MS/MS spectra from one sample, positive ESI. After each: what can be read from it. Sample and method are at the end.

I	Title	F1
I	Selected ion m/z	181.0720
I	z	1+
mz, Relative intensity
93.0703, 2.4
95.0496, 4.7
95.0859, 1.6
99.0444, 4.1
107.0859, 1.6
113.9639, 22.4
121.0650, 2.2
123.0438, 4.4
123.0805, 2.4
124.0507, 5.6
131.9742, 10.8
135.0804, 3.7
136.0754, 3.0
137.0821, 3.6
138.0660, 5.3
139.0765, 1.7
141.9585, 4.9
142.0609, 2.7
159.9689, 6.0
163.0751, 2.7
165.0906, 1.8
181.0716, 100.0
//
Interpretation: Best ion formula, uncertain: C7H9N4O2+. Observed at 0.8 min.

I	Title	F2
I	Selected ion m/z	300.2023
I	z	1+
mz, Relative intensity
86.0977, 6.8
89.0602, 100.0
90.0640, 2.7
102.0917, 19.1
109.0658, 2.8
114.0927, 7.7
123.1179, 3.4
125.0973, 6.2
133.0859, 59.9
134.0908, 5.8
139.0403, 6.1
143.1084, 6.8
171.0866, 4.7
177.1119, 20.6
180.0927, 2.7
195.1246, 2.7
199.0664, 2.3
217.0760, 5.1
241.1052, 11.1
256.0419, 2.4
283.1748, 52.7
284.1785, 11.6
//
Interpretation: Low-mass fragments fit 89.0602 C4H9O2+. Often a marker: 89.0602 (polyethylene glycol unit); isomers are possible. Observed at 1.0 min.

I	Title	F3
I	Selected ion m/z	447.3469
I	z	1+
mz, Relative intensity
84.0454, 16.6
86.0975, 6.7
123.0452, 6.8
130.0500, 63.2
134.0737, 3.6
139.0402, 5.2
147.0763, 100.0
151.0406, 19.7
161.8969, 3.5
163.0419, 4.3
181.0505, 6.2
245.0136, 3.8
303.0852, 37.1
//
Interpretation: Low-mass fragments fit 147.0763 C5H11N2O3+, 130.0500 C5H8NO3+. Observed at 1.2 min.

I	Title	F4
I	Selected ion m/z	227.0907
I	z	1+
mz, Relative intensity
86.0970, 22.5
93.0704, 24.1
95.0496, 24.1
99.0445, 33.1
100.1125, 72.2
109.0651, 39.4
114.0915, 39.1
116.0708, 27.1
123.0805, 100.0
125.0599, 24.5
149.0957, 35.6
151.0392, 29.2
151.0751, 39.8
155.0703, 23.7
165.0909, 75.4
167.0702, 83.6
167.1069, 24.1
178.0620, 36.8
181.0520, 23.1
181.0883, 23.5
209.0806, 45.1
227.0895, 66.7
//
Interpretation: Losses from the precursor: H2O to 209.0806, C2H4O2 to 167.0702, C5H8O4 to 95.0496. Low-mass fragments fit 155.0703 C8H11O3+, 125.0599 C7H9O2+, 116.0708 C5H10NO2+, 109.0651 C7H9O+, 99.0445 C5H7O2+, 95.0496 C6H7O+, 93.0704 C7H9+. Observed at 1.3 min.

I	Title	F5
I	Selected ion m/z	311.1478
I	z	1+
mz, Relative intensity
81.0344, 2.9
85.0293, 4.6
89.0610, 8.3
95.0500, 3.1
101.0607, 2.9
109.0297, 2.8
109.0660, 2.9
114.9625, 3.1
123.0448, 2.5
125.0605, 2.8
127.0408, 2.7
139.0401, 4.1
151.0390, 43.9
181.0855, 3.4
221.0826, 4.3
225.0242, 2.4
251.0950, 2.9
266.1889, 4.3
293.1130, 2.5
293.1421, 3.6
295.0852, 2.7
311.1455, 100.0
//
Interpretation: Low-mass fragments fit 125.0605 C7H9O2+, 123.0448 C7H7O2+, 95.0500 C6H7O+, 85.0293 C4H5O2+. Observed at 1.3 min.

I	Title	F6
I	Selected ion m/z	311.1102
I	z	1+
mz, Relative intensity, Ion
99.0445, 11.9, C5H7O2+
103.0395, 20.1, C4H7O3+
151.0389, 17.2, C8H7O3+
191.0701, 12.9, C11H11O3+
192.0778, 27.1, C11H12O3+•
195.1041, 13.4, 
197.0806, 47.7, C10H13O4+
201.0460, 12.6, 
206.0573, 26.8, C11H10O4+•
209.0802, 12.7, C11H13O4+
211.0752, 87.3, C14H11O2+
212.0816, 12.0, 
220.0723, 14.3, C12H12O4+•
221.0805, 100.0, C12H13O4+
222.0842, 16.7, 
223.0968, 23.7, C12H15O4+
225.0917, 19.6, 
236.0677, 44.4, C12H12O5+•
251.0947, 27.6, 
253.0890, 16.9, 
275.0958, 12.6, 
311.1144, 11.4, C15H19O7+ (precursor)
//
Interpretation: Best ion formula, uncertain: C15H19O7+. Observed at 1.9 min.

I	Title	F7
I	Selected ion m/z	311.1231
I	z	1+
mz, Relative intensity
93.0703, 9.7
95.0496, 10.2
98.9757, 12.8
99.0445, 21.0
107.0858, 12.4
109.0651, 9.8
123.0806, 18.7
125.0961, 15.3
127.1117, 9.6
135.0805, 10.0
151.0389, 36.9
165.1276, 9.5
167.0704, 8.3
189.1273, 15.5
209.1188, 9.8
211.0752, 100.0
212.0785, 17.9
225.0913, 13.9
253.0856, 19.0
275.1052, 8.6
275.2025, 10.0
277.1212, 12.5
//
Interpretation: Formula candidates: C14H19N2O6+, score 0.15. Low-mass fragments fit 109.0651 C7H9O+, 107.0858 C8H11+, 99.0445 C5H7O2+, 95.0496 C6H7O+, 93.0703 C7H9+. Observed at 2.2 min.

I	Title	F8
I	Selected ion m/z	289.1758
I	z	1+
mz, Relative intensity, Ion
83.0497, 3.4, 
93.0703, 3.5, 
95.0859, 4.5, C7H11+
99.0445, 5.6, C5H7O2+
109.1014, 21.8, C8H13+
119.0856, 6.6, C9H11+
123.0442, 8.1, C7H7O2+
127.0754, 17.2, C7H11O2+
137.0960, 13.7, C9H13O+
139.0389, 12.4, C7H7O3+
153.0908, 5.7, C9H13O2+
154.1225, 100.0, C9H16NO+
155.1260, 13.0, 
172.1330, 9.1, C9H18NO2+
199.1327, 4.4, C11H19O3+
209.1533, 10.2, 
211.1325, 4.2, C12H19O3+
228.1593, 15.0, C12H22NO3+
229.1462, 7.8, 
246.1697, 35.6, C12H24NO4+
247.1729, 6.1, 
271.1650, 9.8, C13H23N2O4+
//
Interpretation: Likely formula C13H24N2O5 ([M+H]+, ion C13H25N2O5+). Observed at 2.2 min.

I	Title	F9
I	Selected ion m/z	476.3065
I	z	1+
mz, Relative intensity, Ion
85.0289, 10.7, C4H5O2+
87.0445, 20.0, C4H7O2+
89.0602, 100.0, C4H9O2+ (*CCOCCO)
90.0634, 4.3, 
97.0288, 19.6, C5H5O2+
107.0494, 25.5, C7H7O+
115.0391, 33.9, C5H7O3+
133.0495, 26.1, C5H9O4+
133.0859, 72.8, C6H13O3+ (*CCOCCOCCO)
134.0892, 6.0, 
145.0494, 5.1, C6H9O4+
149.0596, 12.7, C9H9O2+
149.0960, 13.4, C10H13O+
150.0759, 5.8, C5H12NO4+
173.0960, 6.0, C12H13O+
177.1119, 22.4, C8H17O4+ (*CCOCCOCCOCCO)
191.1066, 4.9, C12H15O2+
203.0699, 4.7, C12H11O3+
215.1064, 4.5, C14H15O2+
245.1168, 5.4, C15H17O3+
459.2792, 14.8, C20H43O11+
460.2830, 4.6, 
//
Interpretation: [M+NH4]+ of C20H42O11, probably decaethylene glycol, OCCOCCOCCOCCOCCOCCOCCOCCOCCOCCO. Observed at 2.2 min.
Chance of each structure for C20H42O11 [M+NH4]+: 84% decaethylene glycol, OCCOCCOCCOCCOCCOCCOCCOCCOCCOCCO; 16% none of these

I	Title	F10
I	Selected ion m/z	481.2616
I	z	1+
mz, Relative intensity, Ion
137.0596, 4.7, C8H9O2+
265.0845, 0.6, 
285.1122, 0.6, 
297.1122, 1.0, 
315.1219, 0.7, 
481.2616, 100.0, C20H42NaO11+ (precursor)
//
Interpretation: [M+Na]+ of C20H42O11, probably decaethylene glycol, OCCOCCOCCOCCOCCOCCOCCOCCOCCOCCO. Likely class: Organooxygen compounds. This ion alone may not settle the call. Observed at 2.2 min.

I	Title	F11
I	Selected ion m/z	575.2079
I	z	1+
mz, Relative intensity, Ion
85.0294, 0.7, C4H5O2+
89.0609, 0.6, 
97.0660, 0.6, 
123.0454, 1.7, 
125.0966, 0.6, 
137.0611, 1.8, 
137.0977, 0.6, 
139.0392, 0.7, C7H7O3+
151.0401, 0.7, C8H7O3+
167.0716, 1.0, 
181.0494, 8.1, C9H9O4+
182.0543, 0.9, 
182.8760, 0.5, 
219.1038, 1.7, 
235.0579, 3.7, C10H12NaO5+
249.1161, 4.9, 
255.0900, 0.7, 
287.0550, 10.9, C15H11O6+
320.1094, 0.5, 
425.0909, 1.6, 
547.1548, 2.3, 
575.2094, 100.0, C27H36NaO12+ (precursor)
//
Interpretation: [M+Na]+ of C27H36O12; a weak lead is 5'-Methoxyisolariciresinol 3alpha-O-beta-glucopyranoside, COc1cc2c(cc1O)C(c1cc(OC)c(O)c(OC)c1)C(COC1OC(CO)C(O)C(O)C1O)C(CO)C2 or something close to it. This ion alone may not settle the call. Observed at 2.4 min.

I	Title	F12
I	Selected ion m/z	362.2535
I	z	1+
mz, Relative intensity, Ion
76.0398, 41.8, C2H6NO2+
81.0704, 46.4, C6H9+
83.0498, 31.4, C5H7O+
85.0653, 25.4, C5H9O+
93.0702, 39.4, C7H9+
95.0496, 43.6, C6H7O+
95.0860, 53.2, C7H11+
97.0652, 27.4, C6H9O+
99.0443, 42.0, C5H7O2+
107.0859, 57.0, C8H11+
109.0649, 35.3, C7H9O+
109.1015, 26.3, C8H13+
121.1011, 34.7, 
123.0803, 25.5, 
125.0962, 62.7, 
127.0751, 25.5, C7H11O2+
143.1082, 30.2, 
149.0958, 28.3, C10H13O+
167.0701, 100.0, C9H11O3+
173.0828, 32.1, C11H11NO+•
251.1998, 50.8, C16H27O2+
326.2332, 39.5, C18H32NO4+
//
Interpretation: Likely formula C18H35NO6 ([M+H]+, ion C18H36NO6+). Likely class: Carboxylic acids and derivatives. This scan alone may not settle the call. Observed at 3.0 min.
Chance of each structure for C18H35NO6 [M+H]+: 16% O=C(O)CNC(=O)CCCCCCCC(O)C(O)CCCCCCO (in silico); 84% none of these

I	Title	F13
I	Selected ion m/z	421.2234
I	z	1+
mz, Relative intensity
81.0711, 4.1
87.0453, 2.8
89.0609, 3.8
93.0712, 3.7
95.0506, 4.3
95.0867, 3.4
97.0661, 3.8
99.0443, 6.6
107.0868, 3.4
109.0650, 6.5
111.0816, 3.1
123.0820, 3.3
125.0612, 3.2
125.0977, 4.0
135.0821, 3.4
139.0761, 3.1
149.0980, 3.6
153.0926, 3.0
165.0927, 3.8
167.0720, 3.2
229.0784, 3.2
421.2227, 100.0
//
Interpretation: Low-mass fragments fit 139.0761 C8H11O2+, 109.0650 C7H9O+, 99.0443 C5H7O2+. Observed at 3.0 min.

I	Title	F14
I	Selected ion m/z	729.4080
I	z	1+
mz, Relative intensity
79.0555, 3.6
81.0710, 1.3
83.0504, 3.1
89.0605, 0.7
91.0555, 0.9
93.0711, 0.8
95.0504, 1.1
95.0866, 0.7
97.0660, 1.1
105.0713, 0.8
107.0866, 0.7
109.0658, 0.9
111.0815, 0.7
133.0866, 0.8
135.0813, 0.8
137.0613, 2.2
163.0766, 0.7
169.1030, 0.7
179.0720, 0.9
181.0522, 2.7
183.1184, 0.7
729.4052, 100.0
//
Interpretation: Low-mass fragments fit 133.0866 C6H13O3+, 89.0605 C4H9O2+. Often a marker: 133.0866 (polyethylene glycol unit), 89.0605 (polyethylene glycol unit); isomers are possible. Observed at 3.4 min.

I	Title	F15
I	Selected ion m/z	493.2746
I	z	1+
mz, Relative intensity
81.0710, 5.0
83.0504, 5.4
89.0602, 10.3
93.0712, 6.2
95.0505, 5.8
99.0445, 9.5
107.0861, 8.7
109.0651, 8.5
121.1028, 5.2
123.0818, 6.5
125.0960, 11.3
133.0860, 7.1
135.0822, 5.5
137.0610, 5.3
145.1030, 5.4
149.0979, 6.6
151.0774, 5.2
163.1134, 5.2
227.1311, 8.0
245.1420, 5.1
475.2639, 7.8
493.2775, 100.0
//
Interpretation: Losses from the precursor: H2O to 475.2639. Low-mass fragments fit 133.0860 C6H13O3+, 109.0651 C7H9O+, 107.0861 C8H11+, 99.0445 C5H7O2+, 89.0602 C4H9O2+. Often a marker: 133.0860 (polyethylene glycol unit), 89.0602 (polyethylene glycol unit); isomers are possible. Observed at 3.4 min.

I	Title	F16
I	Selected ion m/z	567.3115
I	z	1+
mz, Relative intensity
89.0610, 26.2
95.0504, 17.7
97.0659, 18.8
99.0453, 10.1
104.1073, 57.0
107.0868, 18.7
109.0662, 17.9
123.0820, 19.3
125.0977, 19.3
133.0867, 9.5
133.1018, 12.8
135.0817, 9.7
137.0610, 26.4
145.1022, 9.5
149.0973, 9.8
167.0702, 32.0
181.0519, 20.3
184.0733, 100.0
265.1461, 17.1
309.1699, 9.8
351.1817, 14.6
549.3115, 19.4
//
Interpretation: Low-mass fragments fit 133.1018 C10H13+, 133.0867 C6H13O3+, 104.1073 C5H14NO+. Often a marker: 104.1073 (choline); isomers are possible. Observed at 3.4 min.

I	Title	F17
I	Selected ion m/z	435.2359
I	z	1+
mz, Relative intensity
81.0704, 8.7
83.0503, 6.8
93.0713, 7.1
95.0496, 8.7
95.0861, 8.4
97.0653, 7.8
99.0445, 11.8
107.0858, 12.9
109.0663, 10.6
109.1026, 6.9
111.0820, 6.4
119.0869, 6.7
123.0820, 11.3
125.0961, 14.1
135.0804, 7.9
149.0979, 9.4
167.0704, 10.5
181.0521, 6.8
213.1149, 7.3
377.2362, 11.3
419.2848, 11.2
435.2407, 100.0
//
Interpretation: Best ion formula, uncertain: C24H35O7+. This scan alone may not settle the call. Observed at 3.5 min.

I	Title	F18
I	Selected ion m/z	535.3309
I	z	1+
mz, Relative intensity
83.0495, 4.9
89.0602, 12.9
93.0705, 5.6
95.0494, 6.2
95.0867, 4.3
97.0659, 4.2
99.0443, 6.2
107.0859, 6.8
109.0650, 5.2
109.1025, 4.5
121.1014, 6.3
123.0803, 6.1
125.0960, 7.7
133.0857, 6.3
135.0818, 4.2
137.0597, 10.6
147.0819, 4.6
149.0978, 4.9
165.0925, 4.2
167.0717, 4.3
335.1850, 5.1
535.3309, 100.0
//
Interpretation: Low-mass fragments fit 109.0650 C7H9O+, 107.0859 C8H11+, 99.0443 C5H7O2+, 95.0494 C6H7O+, 93.0705 C7H9+, 89.0602 C4H9O2+, 83.0495 C5H7O+. Often a marker: 89.0602 (polyethylene glycol unit); isomers are possible. Observed at 3.7 min.

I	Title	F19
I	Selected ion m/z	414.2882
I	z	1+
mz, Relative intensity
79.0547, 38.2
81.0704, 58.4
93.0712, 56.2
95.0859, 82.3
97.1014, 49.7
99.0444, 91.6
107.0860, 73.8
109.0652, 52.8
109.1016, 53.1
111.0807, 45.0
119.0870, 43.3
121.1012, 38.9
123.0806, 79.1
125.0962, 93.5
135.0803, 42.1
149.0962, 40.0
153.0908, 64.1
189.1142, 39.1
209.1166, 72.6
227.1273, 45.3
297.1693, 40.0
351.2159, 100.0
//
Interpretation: Low-mass fragments fit 149.0962 C10H13O+, 111.0807 C7H11O+, 109.1016 C8H13+, 109.0652 C7H9O+, 107.0860 C8H11+, 99.0444 C5H7O2+, 97.1014 C7H13+, 95.0859 C7H11+, 81.0704 C6H9+, 79.0547 C6H7+. Observed at 3.8 min.

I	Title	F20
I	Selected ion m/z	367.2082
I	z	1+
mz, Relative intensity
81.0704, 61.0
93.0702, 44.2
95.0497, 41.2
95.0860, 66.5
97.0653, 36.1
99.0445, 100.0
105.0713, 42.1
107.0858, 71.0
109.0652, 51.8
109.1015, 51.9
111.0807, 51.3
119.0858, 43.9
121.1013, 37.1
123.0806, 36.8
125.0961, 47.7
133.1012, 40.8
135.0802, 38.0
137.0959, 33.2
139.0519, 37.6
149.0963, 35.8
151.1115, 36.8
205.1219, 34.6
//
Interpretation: Low-mass fragments fit 149.0963 C10H13O+, 133.1012 C10H13+, 119.0858 C9H11+, 111.0807 C7H11O+, 109.1015 C8H13+, 109.0652 C7H9O+, 107.0858 C8H11+, 99.0445 C5H7O2+, 97.0653 C6H9O+, 95.0860 C7H11+, 95.0497 C6H7O+, 93.0702 C7H9+, 81.0704 C6H9+. Observed at 4.1 min.

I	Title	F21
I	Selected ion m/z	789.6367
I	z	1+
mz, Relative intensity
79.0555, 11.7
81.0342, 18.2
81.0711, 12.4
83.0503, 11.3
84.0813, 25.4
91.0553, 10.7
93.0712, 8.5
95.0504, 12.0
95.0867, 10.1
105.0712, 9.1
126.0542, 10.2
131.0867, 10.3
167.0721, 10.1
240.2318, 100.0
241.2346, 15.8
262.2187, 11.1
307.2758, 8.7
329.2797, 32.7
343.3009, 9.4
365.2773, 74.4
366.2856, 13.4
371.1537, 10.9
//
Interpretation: Low-mass fragments fit 84.0813 C5H10N+, 81.0342 C5H5O+. Often a marker: 84.0813 (lysine or pipecolate immonium); isomers are possible. Observed at 4.3 min.

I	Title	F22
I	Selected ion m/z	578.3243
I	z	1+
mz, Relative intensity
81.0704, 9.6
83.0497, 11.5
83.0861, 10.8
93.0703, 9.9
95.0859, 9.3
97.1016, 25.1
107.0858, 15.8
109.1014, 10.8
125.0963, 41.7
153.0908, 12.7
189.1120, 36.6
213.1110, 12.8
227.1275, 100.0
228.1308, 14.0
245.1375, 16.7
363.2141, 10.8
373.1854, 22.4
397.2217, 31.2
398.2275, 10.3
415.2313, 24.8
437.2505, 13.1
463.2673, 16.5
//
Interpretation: Low-mass fragments fit 109.1014 C8H13+, 107.0858 C8H11+, 97.1016 C7H13+, 95.0859 C7H11+, 93.0703 C7H9+, 83.0861 C6H11+, 83.0497 C5H7O+, 81.0704 C6H9+. Observed at 4.5 min.

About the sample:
Source given for the study: environmental samples
MS platform: Q-Exactive
Preparation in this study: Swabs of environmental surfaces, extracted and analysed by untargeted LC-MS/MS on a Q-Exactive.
This injection: material: environmental swab; setting: human habitat
Dataset: MS Human Habitat Group 2
Repository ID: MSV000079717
